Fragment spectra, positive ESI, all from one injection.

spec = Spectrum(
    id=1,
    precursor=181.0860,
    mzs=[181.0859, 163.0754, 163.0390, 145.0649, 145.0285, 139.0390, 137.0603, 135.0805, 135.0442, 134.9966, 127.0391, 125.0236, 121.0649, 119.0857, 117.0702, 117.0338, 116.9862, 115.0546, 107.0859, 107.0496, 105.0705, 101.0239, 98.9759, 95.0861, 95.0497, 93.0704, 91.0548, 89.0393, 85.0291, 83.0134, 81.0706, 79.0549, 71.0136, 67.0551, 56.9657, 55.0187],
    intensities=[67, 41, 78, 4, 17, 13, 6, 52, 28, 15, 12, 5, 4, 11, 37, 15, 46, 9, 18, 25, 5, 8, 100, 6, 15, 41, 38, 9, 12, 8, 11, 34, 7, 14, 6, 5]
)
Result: Composition C10H13O3+; not identified further. Collision energy 27.5.
Assigned peaks: 55.0187 C3H3O+; 67.0551 C5H7+; 71.0136 C3H3O2+; 79.0549 C6H7+; 81.0706 C6H9+; 83.0134 C4H3O2+; 85.0291 C4H5O2+; 89.0393 C7H5+; 91.0548 C7H7+; 93.0704 C7H9+; 95.0497 C6H7O+; 95.0861 C7H11+; 101.0239 C4H5O3+; 105.0705 C8H9+; 107.0496 C7H7O+; 107.0859 C8H11+; 115.0546 C9H7+; 117.0338 C8H5O+; 117.0702 C9H9+; 119.0857 C9H11+; 121.0649 C8H9O+; 125.0236 C6H5O3+; 127.0391 C6H7O3+; 135.0442 C8H7O2+; 135.0805 C9H11O+; 137.0603 C8H9O2+; 139.0390 C7H7O3+; 145.0649 C10H9O+; 163.0754 C10H11O2+; 181.0859 precursor

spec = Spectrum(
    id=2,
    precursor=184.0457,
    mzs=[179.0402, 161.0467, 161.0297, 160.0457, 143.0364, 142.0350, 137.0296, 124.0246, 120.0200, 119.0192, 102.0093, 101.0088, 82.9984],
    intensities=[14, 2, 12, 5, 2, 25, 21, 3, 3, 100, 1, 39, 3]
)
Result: Likely magnesium adduct ion: MgC6H10NO4+. Collision energy 27.5.

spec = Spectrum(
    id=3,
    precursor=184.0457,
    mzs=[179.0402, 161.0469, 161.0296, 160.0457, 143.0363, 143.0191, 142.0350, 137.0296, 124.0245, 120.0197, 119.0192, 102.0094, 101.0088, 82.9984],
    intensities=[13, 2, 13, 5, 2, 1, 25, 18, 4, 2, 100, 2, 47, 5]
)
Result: Likely magnesium adduct ion: MgC6H10NO4+. Collision energy 27.5.

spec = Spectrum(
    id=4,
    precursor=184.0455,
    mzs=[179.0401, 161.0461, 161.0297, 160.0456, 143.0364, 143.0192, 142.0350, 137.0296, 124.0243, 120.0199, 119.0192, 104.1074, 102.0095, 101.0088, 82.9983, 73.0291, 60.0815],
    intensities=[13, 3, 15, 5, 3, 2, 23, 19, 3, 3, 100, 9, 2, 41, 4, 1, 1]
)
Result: Likely magnesium adduct ion: MgC6H10NO4+. Collision energy 27.5.

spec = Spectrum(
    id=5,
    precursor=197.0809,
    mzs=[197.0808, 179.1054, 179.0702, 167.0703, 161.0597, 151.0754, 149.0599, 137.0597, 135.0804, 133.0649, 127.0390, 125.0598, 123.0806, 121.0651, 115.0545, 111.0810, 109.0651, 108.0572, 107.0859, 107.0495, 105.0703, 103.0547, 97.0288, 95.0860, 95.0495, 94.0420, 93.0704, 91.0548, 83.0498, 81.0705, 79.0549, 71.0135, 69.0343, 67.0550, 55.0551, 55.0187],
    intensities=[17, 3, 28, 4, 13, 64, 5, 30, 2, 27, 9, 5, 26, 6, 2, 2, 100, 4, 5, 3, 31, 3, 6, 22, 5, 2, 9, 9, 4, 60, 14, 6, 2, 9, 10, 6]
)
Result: C10H13O4+; most likely C10H12O4 as [M+H]+. No structure assigned. Collision energy 27.5.
Assigned peaks: 55.0187 C3H3O+; 55.0551 C4H7+; 67.0550 C5H7+; 71.0135 C3H3O2+; 79.0549 C6H7+; 81.0705 C6H9+; 91.0548 C7H7+; 93.0704 C7H9+; 95.0495 C6H7O+; 95.0860 C7H11+; 97.0288 C5H5O2+; 105.0703 C8H9+; 107.0859 C8H11+; 109.0651 C7H9O+; 121.0651 C8H9O+; 123.0806 C8H11O+; 125.0598 C7H9O2+; 127.0390 C6H7O3+; 133.0649 C9H9O+; 137.0597 C8H9O2+; 149.0599 C9H9O2+; 151.0754 C9H11O2+; 161.0597 C10H9O2+; 167.0703 C9H11O3+; 179.0702 C10H11O3+; 197.0808 precursor

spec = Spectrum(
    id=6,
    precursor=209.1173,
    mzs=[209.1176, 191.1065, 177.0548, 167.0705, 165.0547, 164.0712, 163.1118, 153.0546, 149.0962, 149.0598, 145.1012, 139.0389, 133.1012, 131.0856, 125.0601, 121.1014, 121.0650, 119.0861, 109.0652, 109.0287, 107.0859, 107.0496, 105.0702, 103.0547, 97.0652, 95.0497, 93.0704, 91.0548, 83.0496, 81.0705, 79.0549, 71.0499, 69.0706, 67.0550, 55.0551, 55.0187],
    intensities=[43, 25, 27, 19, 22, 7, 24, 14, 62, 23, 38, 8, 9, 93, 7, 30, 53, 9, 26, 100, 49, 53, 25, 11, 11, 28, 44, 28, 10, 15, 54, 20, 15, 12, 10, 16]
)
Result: [M+H-H2O]+ of C12H18O4; a weak lead is 12-hydroxyjasmonic acid, O=C(O)CC1CCC(=O)C1CC=CCCO or something close to it. Collision energy 27.5.
Candidates for C12H18O4 [M+H-H2O]+, with the chance of each: 0.22 12-hydroxyjasmonic acid, O=C(O)CC1CCC(=O)C1CC=CCCO; 0.06 4'-hydroxyjasmonic acid, CC(O)C=CCC1C(=O)CCC1CC(=O)O; 0.72 not listed
Assigned peaks: 55.0187 C3H3O+; 55.0551 C4H7+; 67.0550 C5H7+; 69.0706 C5H9+; 71.0499 C4H7O+; 79.0549 C6H7+; 81.0705 C6H9+; 83.0496 C5H7O+; 91.0548 C7H7+; 93.0704 C7H9+; 95.0497 C6H7O+; 97.0652 C6H9O+; 103.0547 C8H7+; 105.0702 C8H9+; 107.0496 C7H7O+; 107.0859 C8H11+; 109.0287 C6H5O2+; 109.0652 C7H9O+; 119.0861 C9H11+; 121.0650 C8H9O+; 121.1014 C9H13+; 125.0601 C7H9O2+; 131.0856 C10H11+; 133.1012 C10H13+; 139.0389 C7H7O3+; 145.1012 C11H13+; 149.0598 C9H9O2+; 149.0962 C10H13O+; 153.0546 C8H9O3+; 163.1118 C11H15O+; 165.0547 C9H9O3+; 167.0705 C9H11O3+; 191.1065 C12H15O2+; 209.1176 precursor

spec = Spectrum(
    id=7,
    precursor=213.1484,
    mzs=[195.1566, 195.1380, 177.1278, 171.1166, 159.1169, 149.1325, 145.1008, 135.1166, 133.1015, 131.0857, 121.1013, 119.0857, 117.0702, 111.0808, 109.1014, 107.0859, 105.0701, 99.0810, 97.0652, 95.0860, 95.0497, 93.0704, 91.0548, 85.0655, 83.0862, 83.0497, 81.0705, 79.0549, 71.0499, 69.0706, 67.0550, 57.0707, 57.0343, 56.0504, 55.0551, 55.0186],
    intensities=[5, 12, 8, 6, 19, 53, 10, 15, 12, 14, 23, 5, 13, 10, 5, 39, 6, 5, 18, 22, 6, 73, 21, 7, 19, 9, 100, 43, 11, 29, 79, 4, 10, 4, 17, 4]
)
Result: [M+H-H2O]+ of C12H22O4; a weak lead is Dodecanedioic acid, O=C(O)CCCCCCCCCCC(=O)O or something close to it. Collision energy 27.5.
Candidates for C12H22O4 [M+H-H2O]+, with the chance of each: 0.70 Dodecanedioic acid, O=C(O)CCCCCCCCCCC(=O)O; 0.30 not listed
Assigned peaks: 55.0551 C4H7+; 57.0343 C3H5O+; 57.0707 C4H9+; 67.0550 C5H7+; 69.0706 C5H9+; 71.0499 C4H7O+; 79.0549 C6H7+; 81.0705 C6H9+; 83.0497 C5H7O+; 83.0862 C6H11+; 85.0655 C5H9O+; 91.0548 C7H7+; 93.0704 C7H9+; 95.0497 C6H7O+; 95.0860 C7H11+; 97.0652 C6H9O+; 99.0810 C6H11O+; 105.0701 C8H9+; 107.0859 C8H11+; 109.1014 C8H13+; 111.0808 C7H11O+; 117.0702 C9H9+; 119.0857 C9H11+; 121.1013 C9H13+; 131.0857 C10H11+; 133.1015 C10H13+; 135.1166 C10H15+; 145.1008 C11H13+; 149.1325 C11H17+; 159.1169 C12H15+; 177.1278 C12H17O+; 195.1380 C12H19O2+

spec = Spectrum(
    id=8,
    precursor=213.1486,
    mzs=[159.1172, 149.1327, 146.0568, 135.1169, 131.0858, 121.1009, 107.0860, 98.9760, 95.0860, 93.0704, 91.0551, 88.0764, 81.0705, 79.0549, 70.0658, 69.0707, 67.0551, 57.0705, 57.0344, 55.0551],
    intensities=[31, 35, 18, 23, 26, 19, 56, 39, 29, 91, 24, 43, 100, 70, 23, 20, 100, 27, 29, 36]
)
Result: Mass differences fit 3 H2O to 159.1172, CH2O2 + H2O to 149.1327. By mass alone: 149.1327 C11H17+, 135.1169 C10H15+, 107.0860 C8H11+, 95.0860 C7H11+, 93.0704 C7H9+, 81.0705 C6H9+. No confident formula. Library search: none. Collision energy 27.5.

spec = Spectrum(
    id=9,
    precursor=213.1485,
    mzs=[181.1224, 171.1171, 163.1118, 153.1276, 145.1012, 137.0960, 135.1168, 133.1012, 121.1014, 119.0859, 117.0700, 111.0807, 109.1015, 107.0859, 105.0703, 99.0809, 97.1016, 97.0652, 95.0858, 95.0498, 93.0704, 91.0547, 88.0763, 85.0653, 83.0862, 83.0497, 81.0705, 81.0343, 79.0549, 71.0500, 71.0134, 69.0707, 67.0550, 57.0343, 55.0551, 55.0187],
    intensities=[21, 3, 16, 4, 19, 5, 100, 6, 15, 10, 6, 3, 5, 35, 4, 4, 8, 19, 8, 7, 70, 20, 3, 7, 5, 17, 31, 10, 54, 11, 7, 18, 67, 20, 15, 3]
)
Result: C12H21O3+; most likely C12H20O3 as [M+H]+. No structure assigned. Collision energy 27.5.
Assigned peaks: 55.0551 C4H7+; 57.0343 C3H5O+; 67.0550 C5H7+; 69.0707 C5H9+; 71.0134 C3H3O2+; 71.0500 C4H7O+; 79.0549 C6H7+; 81.0343 C5H5O+; 81.0705 C6H9+; 83.0497 C5H7O+; 83.0862 C6H11+; 85.0653 C5H9O+; 91.0547 C7H7+; 93.0704 C7H9+; 95.0498 C6H7O+; 95.0858 C7H11+; 97.0652 C6H9O+; 97.1016 C7H13+; 107.0859 C8H11+; 109.1015 C8H13+; 117.0700 C9H9+; 119.0859 C9H11+; 121.1014 C9H13+; 133.1012 C10H13+; 135.1168 C10H15+; 137.0960 C9H13O+; 145.1012 C11H13+; 153.1276 C10H17O+; 163.1118 C11H15O+; 181.1224 C11H17O2+

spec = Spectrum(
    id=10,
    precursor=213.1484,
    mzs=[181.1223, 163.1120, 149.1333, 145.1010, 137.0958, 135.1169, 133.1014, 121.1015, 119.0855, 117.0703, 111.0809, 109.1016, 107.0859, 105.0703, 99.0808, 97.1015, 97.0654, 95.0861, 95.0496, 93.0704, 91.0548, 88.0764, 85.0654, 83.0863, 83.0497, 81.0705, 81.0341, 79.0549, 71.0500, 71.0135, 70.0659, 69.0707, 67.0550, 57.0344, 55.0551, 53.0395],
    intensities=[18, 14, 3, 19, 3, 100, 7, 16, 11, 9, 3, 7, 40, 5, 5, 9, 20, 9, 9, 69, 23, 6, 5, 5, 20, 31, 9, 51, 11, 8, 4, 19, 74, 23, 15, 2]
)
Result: C12H21O3+; most likely C12H20O3 as [M+H]+. No structure assigned. Collision energy 27.5.
Assigned peaks: 55.0551 C4H7+; 57.0344 C3H5O+; 67.0550 C5H7+; 69.0707 C5H9+; 71.0135 C3H3O2+; 71.0500 C4H7O+; 79.0549 C6H7+; 81.0341 C5H5O+; 81.0705 C6H9+; 83.0497 C5H7O+; 83.0863 C6H11+; 85.0654 C5H9O+; 91.0548 C7H7+; 93.0704 C7H9+; 95.0496 C6H7O+; 95.0861 C7H11+; 97.0654 C6H9O+; 97.1015 C7H13+; 99.0808 C6H11O+; 105.0703 C8H9+; 107.0859 C8H11+; 109.1016 C8H13+; 117.0703 C9H9+; 119.0855 C9H11+; 121.1015 C9H13+; 133.1014 C10H13+; 135.1169 C10H15+; 145.1010 C11H13+; 163.1120 C11H15O+; 181.1223 C11H17O2+

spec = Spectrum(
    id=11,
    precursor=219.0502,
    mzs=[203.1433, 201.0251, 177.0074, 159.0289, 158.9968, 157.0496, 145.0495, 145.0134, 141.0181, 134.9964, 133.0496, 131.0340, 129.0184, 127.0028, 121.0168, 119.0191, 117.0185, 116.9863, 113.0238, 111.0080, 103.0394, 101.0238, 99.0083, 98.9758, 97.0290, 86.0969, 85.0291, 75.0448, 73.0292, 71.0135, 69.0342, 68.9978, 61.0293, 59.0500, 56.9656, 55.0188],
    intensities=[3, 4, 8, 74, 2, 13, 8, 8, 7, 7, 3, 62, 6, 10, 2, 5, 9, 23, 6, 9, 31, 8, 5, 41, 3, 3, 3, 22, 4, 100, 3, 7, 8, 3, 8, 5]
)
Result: C8H11O7+; most likely C8H10O7 as [M+H]+. No structure assigned. Collision energy 27.5.
Assigned peaks: 55.0188 C3H3O+; 61.0293 C2H5O2+; 68.9978 C3HO2+; 71.0135 C3H3O2+; 73.0292 C3H5O2+; 75.0448 C3H7O2+; 99.0083 C4H3O3+; 101.0238 C4H5O3+; 103.0394 C4H7O3+; 111.0080 C5H3O3+; 113.0238 C5H5O3+; 117.0185 C4H5O4+; 127.0028 C5H3O4+; 129.0184 C5H5O4+; 131.0340 C5H7O4+; 141.0181 C6H5O4+; 145.0134 C5H5O5+; 145.0495 C6H9O4+; 157.0496 C7H9O4+; 159.0289 C6H7O5+

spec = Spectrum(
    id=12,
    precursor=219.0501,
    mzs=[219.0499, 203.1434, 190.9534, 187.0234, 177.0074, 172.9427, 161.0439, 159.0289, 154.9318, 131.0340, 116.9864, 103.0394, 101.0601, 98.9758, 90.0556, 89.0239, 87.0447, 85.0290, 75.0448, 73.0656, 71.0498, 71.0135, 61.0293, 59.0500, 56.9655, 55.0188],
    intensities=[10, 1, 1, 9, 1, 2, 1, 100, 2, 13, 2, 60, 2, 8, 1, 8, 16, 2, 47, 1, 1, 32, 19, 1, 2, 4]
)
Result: C8H11O7+; most likely C8H10O7 as [M+H]+. No structure assigned. Collision energy 27.5.
Assigned peaks: 61.0293 C2H5O2+; 71.0135 C3H3O2+; 75.0448 C3H7O2+; 87.0447 C4H7O2+; 89.0239 C3H5O3+; 103.0394 C4H7O3+; 131.0340 C5H7O4+; 159.0289 C6H7O5+; 187.0234 C7H7O6+; 219.0499 precursor

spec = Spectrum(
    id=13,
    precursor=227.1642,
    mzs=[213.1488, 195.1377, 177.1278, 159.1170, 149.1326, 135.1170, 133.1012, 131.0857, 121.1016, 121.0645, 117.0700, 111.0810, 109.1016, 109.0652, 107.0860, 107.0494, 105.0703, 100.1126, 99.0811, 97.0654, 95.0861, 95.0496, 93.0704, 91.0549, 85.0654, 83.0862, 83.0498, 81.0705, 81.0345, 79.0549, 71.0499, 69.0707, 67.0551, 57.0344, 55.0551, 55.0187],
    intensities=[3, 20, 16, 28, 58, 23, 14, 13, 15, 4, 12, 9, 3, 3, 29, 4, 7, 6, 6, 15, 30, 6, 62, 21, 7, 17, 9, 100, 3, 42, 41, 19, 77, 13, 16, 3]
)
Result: C13H23O3+; most likely C13H22O3 as [M+H]+. No structure assigned. Class: Fatty Acyls. Collision energy 27.5.
Assigned peaks: 55.0551 C4H7+; 57.0344 C3H5O+; 67.0551 C5H7+; 69.0707 C5H9+; 71.0499 C4H7O+; 79.0549 C6H7+; 81.0705 C6H9+; 83.0498 C5H7O+; 83.0862 C6H11+; 85.0654 C5H9O+; 91.0549 C7H7+; 93.0704 C7H9+; 95.0496 C6H7O+; 95.0861 C7H11+; 97.0654 C6H9O+; 99.0811 C6H11O+; 105.0703 C8H9+; 107.0860 C8H11+; 111.0810 C7H11O+; 117.0700 C9H9+; 121.1016 C9H13+; 131.0857 C10H11+; 133.1012 C10H13+; 135.1170 C10H15+; 149.1326 C11H17+; 159.1170 C12H15+; 177.1278 C12H17O+; 195.1377 C12H19O2+

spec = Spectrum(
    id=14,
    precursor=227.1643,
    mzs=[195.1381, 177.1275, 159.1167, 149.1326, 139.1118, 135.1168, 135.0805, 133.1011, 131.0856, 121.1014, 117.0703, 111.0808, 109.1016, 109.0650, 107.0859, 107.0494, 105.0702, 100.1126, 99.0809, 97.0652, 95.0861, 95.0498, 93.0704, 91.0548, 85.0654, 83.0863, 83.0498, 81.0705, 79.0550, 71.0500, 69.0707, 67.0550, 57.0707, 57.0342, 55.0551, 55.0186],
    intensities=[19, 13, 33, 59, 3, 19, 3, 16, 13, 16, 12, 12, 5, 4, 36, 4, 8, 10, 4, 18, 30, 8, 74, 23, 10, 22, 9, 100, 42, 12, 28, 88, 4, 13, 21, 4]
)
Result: C13H23O3+; most likely C13H22O3 as [M+H]+. No structure assigned. Class: Fatty Acyls. Collision energy 27.5.
Assigned peaks: 55.0186 C3H3O+; 55.0551 C4H7+; 57.0342 C3H5O+; 67.0550 C5H7+; 69.0707 C5H9+; 71.0500 C4H7O+; 79.0550 C6H7+; 81.0705 C6H9+; 83.0498 C5H7O+; 83.0863 C6H11+; 85.0654 C5H9O+; 91.0548 C7H7+; 93.0704 C7H9+; 95.0498 C6H7O+; 95.0861 C7H11+; 97.0652 C6H9O+; 99.0809 C6H11O+; 105.0702 C8H9+; 107.0859 C8H11+; 109.1016 C8H13+; 111.0808 C7H11O+; 117.0703 C9H9+; 121.1014 C9H13+; 131.0856 C10H11+; 133.1011 C10H13+; 135.1168 C10H15+; 149.1326 C11H17+; 159.1167 C12H15+; 177.1275 C12H17O+; 195.1381 C12H19O2+

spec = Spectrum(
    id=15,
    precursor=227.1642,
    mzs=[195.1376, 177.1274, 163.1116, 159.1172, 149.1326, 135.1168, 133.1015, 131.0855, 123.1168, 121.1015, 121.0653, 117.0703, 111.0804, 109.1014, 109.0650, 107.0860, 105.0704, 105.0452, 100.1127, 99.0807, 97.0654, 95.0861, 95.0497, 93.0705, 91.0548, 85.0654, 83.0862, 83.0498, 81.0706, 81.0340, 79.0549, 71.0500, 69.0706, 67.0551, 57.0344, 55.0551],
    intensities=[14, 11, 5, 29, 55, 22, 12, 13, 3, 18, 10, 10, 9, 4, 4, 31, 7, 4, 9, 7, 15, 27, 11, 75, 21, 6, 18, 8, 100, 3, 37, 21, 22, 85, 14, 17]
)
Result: C13H23O3+; most likely C13H22O3 as [M+H]+. No structure assigned. Class: Fatty Acyls. Collision energy 27.5.
Assigned peaks: 55.0551 C4H7+; 57.0344 C3H5O+; 67.0551 C5H7+; 69.0706 C5H9+; 71.0500 C4H7O+; 79.0549 C6H7+; 81.0706 C6H9+; 83.0498 C5H7O+; 83.0862 C6H11+; 85.0654 C5H9O+; 91.0548 C7H7+; 93.0705 C7H9+; 95.0497 C6H7O+; 95.0861 C7H11+; 97.0654 C6H9O+; 99.0807 C6H11O+; 105.0704 C8H9+; 107.0860 C8H11+; 109.0650 C7H9O+; 111.0804 C7H11O+; 117.0703 C9H9+; 121.0653 C8H9O+; 121.1015 C9H13+; 131.0855 C10H11+; 133.1015 C10H13+; 135.1168 C10H15+; 149.1326 C11H17+; 159.1172 C12H15+; 163.1116 C11H15O+; 177.1274 C12H17O+; 195.1376 C12H19O2+

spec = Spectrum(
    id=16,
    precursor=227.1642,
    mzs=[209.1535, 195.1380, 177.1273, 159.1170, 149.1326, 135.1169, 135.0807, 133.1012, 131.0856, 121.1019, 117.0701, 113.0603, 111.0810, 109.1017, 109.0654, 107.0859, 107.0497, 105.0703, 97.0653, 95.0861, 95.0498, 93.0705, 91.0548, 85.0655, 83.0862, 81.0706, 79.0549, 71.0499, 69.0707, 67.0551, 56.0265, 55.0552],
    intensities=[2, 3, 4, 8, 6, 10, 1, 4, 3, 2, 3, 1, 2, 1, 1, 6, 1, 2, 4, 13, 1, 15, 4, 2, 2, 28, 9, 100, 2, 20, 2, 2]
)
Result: Tentatively the lipid FA 12:2;O methyl ester (C13H22O3, [M+H]+). Collision energy 27.5.
Assigned peaks: 67.0551 C5H7+; 71.0499 C4H7O+; 79.0549 C6H7+; 81.0706 C6H9+; 91.0548 C7H7+; 93.0705 C7H9+; 95.0861 C7H11+; 107.0859 C8H11+; 133.1012 C10H13+; 135.1169 C10H15+; 149.1326 C11H17+; 159.1170 C12H15+; 177.1273 C12H17O+
